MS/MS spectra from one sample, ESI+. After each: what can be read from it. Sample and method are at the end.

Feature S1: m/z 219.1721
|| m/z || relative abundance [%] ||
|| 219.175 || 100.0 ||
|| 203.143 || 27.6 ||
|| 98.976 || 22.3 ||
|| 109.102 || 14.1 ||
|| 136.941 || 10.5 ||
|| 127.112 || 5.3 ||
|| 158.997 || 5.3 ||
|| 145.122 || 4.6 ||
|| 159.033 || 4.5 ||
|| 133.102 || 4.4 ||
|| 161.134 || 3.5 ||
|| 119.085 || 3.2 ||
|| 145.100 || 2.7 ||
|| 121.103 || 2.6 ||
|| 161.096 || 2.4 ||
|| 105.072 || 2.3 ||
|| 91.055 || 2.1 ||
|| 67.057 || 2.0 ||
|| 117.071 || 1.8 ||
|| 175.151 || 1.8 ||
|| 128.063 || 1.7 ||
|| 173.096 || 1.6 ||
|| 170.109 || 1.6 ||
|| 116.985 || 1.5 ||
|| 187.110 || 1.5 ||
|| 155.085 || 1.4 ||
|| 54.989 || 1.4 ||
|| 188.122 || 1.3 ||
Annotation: Low-mass fragments fit 127.112 C8H15O+, 109.102 C8H13+. Elutes at 0.6 min.

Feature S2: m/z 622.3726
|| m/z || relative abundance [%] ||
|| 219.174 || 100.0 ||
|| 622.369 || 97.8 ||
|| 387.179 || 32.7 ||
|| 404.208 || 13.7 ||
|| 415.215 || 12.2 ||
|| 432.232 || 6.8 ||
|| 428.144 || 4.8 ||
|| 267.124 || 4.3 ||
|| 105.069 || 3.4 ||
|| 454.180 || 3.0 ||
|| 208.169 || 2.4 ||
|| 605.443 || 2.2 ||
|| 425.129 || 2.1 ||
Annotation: Tentative formulas, best first: C37H52NO7+, score 0.47. Elutes at 0.6 min.

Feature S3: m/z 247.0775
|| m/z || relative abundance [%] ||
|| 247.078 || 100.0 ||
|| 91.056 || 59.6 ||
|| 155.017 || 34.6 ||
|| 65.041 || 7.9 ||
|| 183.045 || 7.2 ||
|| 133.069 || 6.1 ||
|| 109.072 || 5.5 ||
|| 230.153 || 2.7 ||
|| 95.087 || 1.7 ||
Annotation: Best ion formula, uncertain: C14H15O2S+. Elutes at 0.6 min.

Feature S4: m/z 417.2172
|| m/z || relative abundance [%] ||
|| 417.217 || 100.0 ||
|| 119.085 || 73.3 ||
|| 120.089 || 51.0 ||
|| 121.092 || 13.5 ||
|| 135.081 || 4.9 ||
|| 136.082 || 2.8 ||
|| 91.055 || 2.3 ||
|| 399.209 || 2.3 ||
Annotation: Low-mass fragments fit 135.081 C9H11O+, 119.085 C9H11+. Elutes at 0.7 min.

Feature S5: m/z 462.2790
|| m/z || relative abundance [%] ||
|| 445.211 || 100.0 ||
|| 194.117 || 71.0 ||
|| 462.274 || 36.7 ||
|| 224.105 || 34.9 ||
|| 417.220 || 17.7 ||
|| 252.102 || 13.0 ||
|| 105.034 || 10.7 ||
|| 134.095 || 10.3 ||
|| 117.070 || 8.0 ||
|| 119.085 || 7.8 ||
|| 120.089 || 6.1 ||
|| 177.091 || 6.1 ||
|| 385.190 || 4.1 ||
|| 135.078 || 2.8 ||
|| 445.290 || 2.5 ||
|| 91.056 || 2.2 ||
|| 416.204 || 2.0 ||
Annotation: Losses from the precursor: C2H7N to 417.220. Low-mass fragments fit 119.085 C9H11+, 117.070 C9H9+. Elutes at 0.7 min.

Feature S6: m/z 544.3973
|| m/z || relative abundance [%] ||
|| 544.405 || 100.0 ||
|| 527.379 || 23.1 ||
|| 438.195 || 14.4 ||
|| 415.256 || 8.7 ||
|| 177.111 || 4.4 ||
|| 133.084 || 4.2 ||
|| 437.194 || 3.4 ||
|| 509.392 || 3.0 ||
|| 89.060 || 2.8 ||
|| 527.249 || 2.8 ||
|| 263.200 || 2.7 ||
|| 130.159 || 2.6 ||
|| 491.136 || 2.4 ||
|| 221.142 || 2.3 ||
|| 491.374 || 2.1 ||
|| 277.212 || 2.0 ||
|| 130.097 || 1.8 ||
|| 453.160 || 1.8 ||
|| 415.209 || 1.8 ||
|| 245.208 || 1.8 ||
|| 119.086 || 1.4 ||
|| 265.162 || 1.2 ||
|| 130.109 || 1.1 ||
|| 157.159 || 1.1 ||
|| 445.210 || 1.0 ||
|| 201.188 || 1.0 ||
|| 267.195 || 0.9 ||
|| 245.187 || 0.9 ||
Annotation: Low-mass fragments fit 130.159 C8H20N+, 130.097 C5H12N3O+, 119.086 C9H11+, 89.060 C4H9O2+. Elutes at 0.8 min.

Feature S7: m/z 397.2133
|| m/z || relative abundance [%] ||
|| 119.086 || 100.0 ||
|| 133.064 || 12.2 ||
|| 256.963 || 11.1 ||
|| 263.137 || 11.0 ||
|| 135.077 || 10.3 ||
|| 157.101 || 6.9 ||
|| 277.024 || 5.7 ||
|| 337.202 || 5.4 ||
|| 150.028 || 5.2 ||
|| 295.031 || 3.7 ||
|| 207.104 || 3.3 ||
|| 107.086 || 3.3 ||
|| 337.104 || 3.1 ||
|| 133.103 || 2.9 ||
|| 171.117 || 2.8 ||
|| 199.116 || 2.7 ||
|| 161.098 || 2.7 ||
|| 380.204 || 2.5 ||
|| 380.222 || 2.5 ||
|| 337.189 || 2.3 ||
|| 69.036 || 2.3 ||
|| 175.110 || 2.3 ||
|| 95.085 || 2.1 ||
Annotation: Low-mass fragments fit 157.101 C12H13+, 119.086 C9H11+. Elutes at 0.9 min.

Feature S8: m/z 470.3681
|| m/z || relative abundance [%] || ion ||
|| 470.368 || 100.0 || precursor ||
|| 453.342 || 58.9 || C23H49O8+ loss of NH3 ||
|| 389.338 || 19.3 ||  ||
|| 327.196 || 13.9 ||  ||
|| 417.335 || 13.7 ||  ||
|| 435.346 || 13.0 ||  ||
|| 184.073 || 9.4 || C9H12O4+• ||
|| 133.086 || 8.4 || C6H13O3+ ||
|| 230.248 || 6.5 || C14H32NO+ ||
|| 89.060 || 6.2 || C4H9O2+ ||
|| 371.330 || 5.8 ||  ||
|| 453.299 || 5.8 ||  ||
|| 177.112 || 4.7 || C8H17O4+ ||
|| 185.076 || 4.5 ||  ||
|| 399.323 || 3.9 ||  ||
|| 117.090 || 3.6 || C6H13O2+ ||
|| 259.229 || 3.3 ||  ||
|| 375.329 || 3.1 ||  ||
|| 87.044 || 3.0 || C4H7O2+ ||
|| 452.299 || 2.9 ||  ||
|| 215.200 || 2.9 || C13H27O2+ ||
|| 416.369 || 2.9 ||  ||
|| 425.313 || 2.7 || C21H45O8+ loss of C2H7N ||
|| 171.175 || 2.6 || C11H23O+ ||
|| 186.078 || 2.5 ||  ||
|| 407.349 || 2.3 ||  ||
|| 429.138 || 2.2 ||  ||
|| 74.097 || 2.0 ||  ||
Annotation: Best ion formula, uncertain: C23H52NO8+. This spectrum alone may not be enough to confirm it. Estimated probability 0.54. Elutes at 1.0 min.
Chance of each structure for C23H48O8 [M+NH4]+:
- CCOCC(C)OCC(C)OCC(C)OCC(C)OCC(C)OCC(C)OCC(C)O 15%
- CCOC(C)COC(C)COC(C)COC(C)COC(C)COC(C)COC(C)CO 4%
- something else 81%

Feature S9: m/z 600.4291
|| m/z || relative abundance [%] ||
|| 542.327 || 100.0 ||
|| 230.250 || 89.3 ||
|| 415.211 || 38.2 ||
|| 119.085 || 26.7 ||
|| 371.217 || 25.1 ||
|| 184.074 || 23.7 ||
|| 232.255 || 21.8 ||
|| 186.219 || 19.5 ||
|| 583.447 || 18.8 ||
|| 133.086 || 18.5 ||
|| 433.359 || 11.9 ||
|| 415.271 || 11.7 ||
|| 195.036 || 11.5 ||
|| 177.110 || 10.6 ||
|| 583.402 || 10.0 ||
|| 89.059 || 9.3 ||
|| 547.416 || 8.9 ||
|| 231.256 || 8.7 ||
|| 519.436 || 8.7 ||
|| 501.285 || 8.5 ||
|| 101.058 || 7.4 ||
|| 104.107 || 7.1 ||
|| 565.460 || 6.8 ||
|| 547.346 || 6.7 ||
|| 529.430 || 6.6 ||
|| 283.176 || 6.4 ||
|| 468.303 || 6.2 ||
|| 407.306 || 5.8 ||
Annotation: Low-mass fragments fit 133.086 C6H13O3+, 119.085 C9H11+, 104.107 C5H14NO+, 89.059 C4H9O2+. Elutes at 1.1 min.

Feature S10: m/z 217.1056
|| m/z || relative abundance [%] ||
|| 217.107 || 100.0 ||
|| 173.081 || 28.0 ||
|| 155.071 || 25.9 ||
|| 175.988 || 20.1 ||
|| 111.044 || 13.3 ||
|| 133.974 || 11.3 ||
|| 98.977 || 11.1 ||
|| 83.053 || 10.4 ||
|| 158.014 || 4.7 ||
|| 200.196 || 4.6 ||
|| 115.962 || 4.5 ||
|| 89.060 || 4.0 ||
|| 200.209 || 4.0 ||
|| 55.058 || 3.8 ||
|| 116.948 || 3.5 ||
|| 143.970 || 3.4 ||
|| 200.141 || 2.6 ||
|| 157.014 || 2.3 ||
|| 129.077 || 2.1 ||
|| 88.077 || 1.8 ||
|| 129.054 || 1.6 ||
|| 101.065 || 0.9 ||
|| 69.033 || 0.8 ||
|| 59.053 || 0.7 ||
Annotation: Tentatively Lactone G (AA-DEG), O=C1CCCCC(=O)OCCOCCO1 (C10H16O5, [M+H]+). Elutes at 1.1 min.

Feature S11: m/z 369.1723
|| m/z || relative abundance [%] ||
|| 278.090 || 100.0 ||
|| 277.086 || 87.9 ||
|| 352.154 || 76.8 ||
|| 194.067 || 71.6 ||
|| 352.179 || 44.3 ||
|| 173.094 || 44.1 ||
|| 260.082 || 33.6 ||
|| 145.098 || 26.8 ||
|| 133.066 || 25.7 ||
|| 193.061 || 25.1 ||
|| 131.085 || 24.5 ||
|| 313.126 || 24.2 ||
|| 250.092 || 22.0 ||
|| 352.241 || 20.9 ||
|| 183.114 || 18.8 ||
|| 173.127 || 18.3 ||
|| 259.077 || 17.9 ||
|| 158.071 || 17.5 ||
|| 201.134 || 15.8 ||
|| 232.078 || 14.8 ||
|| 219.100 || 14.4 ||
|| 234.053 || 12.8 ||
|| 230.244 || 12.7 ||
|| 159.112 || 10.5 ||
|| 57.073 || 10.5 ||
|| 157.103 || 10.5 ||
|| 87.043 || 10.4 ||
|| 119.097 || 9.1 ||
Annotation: Low-mass fragments fit 158.071 C9H8N3+, 131.085 C10H11+. Elutes at 1.1 min.

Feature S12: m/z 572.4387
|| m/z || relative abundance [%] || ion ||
|| 572.437 || 100.0 || precursor ||
|| 555.410 || 16.9 || C28H59O10+ loss of NH3 ||
|| 415.257 || 13.3 ||  ||
|| 133.086 || 4.5 || C6H13O3+ ||
|| 537.414 || 4.1 ||  ||
|| 177.112 || 3.3 || C8H17O4+ ||
|| 89.061 || 3.2 || C4H9O2+ ||
|| 274.274 || 2.0 || C16H36NO2+ ||
|| 229.215 || 1.5 ||  ||
|| 449.150 || 1.2 ||  ||
|| 239.165 || 1.1 || C14H23O3+ ||
|| 537.398 || 1.1 || C28H57O9+ loss of H2O + NH3 ||
|| 570.612 || 1.1 ||  ||
|| 273.245 || 1.1 ||  ||
|| 185.191 || 1.0 || C12H25O+ ||
|| 490.285 || 0.8 ||  ||
|| 265.165 || 0.8 || C12H25O6+ ||
|| 555.343 || 0.8 ||  ||
|| 519.382 || 0.8 ||  ||
|| 221.139 || 0.7 || C10H21O5+ ||
|| 346.053 || 0.7 ||  ||
|| 519.428 || 0.7 ||  ||
|| 295.231 || 0.7 ||  ||
|| 327.209 || 0.6 ||  ||
Annotation: Tentatively CCCCCCCCCCOCCOCCOCCOCCOCCOCCOCCOCCOCCO or a related isomer (C28H58O10, [M+NH4]+). Likely class: Organooxygen compounds. Estimated probability 0.50. Elutes at 1.1 min.
Chance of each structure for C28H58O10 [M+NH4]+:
- CCCCCCCCCCOCCOCCOCCOCCOCCOCCOCCOCCOCCO 50%
- CC(C)CCCCCCCOCCOCCOCCOCCOCCOCCOCCOCCOCCO 6%
- something else 44%

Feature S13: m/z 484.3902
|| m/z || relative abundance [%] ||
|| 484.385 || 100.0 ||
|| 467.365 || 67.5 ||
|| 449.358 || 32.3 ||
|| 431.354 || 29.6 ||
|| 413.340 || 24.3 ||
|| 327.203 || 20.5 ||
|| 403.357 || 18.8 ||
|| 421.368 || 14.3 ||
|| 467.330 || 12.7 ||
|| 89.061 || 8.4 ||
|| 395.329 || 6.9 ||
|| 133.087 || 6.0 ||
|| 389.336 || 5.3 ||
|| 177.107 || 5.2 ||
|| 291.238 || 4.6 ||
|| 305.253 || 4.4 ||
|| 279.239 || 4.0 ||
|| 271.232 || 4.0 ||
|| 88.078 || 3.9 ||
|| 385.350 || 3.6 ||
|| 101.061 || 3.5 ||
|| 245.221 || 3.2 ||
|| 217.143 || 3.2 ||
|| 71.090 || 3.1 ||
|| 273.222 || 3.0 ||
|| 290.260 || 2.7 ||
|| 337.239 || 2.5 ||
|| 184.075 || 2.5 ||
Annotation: Losses from the precursor: NH3 to 467.365. Low-mass fragments fit 133.087 C6H13O3+, 89.061 C4H9O2+. Elutes at 1.2 min.

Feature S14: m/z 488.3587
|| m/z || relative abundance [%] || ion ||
|| 488.357 || 100.0 || precursor ||
|| 471.331 || 58.6 || C26H47O7+ loss of NH3 ||
|| 359.206 || 33.3 || C18H31O7+ loss of C8H19N ||
|| 415.212 || 18.8 ||  ||
|| 119.086 || 9.4 || C9H11+ ||
|| 249.112 || 8.5 || C14H17O4+ ||
|| 133.065 || 7.9 || C9H9O+ ||
|| 277.217 || 7.2 ||  ||
|| 471.274 || 6.8 ||  ||
|| 165.091 || 6.1 || C10H13O2+ ||
|| 177.111 || 5.8 ||  ||
|| 133.087 || 5.8 ||  ||
|| 233.190 || 5.2 || C16H25O+ ||
|| 291.157 || 5.1 ||  ||
|| 231.103 || 5.0 || C14H15O3+ ||
|| 417.365 || 5.0 ||  ||
|| 135.079 || 4.8 ||  ||
|| 121.063 || 4.5 ||  ||
|| 425.233 || 4.2 ||  ||
|| 337.168 || 3.5 ||  ||
|| 209.119 || 3.4 ||  ||
|| 321.251 || 3.3 ||  ||
|| 89.061 || 3.1 ||  ||
|| 309.175 || 2.9 ||  ||
|| 471.367 || 2.5 ||  ||
|| 435.381 || 2.2 ||  ||
|| 277.105 || 2.0 ||  ||
|| 319.149 || 1.9 ||  ||
Annotation: [M+NH4]+ of C26H46O7, probably CC(C)(C)CC(C)(C)c1ccc(OCCOCCOCCOCCOCCOCCO)cc1. Likely class: Benzene and substituted derivatives. Estimated probability 0.76. Elutes at 1.2 min.
Chance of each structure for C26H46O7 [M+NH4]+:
- CC(C)(C)CC(C)(C)c1ccc(OCCOCCOCCOCCOCCOCCO)cc1 76%
- something else 24%

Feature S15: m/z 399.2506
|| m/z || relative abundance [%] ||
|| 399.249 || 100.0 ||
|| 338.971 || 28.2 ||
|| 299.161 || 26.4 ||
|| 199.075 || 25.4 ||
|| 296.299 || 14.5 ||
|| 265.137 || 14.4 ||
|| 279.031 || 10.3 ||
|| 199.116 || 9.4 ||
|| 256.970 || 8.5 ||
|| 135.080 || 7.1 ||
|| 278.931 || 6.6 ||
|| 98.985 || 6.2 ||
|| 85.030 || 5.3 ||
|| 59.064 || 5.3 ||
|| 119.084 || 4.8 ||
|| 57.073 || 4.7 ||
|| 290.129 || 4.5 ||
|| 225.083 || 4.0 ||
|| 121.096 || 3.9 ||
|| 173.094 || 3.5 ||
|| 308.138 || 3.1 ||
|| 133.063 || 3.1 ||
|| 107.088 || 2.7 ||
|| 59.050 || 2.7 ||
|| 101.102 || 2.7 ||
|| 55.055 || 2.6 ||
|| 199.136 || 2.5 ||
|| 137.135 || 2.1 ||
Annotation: Composition C18H40O7P+; not identified further. Elutes at 1.3 min.

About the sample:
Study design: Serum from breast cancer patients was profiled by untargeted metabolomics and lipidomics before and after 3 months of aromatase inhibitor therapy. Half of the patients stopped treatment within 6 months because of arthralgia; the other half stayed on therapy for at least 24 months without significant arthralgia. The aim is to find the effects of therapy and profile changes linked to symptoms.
Run details: method: positive mode; run type: pooled QC
Dataset: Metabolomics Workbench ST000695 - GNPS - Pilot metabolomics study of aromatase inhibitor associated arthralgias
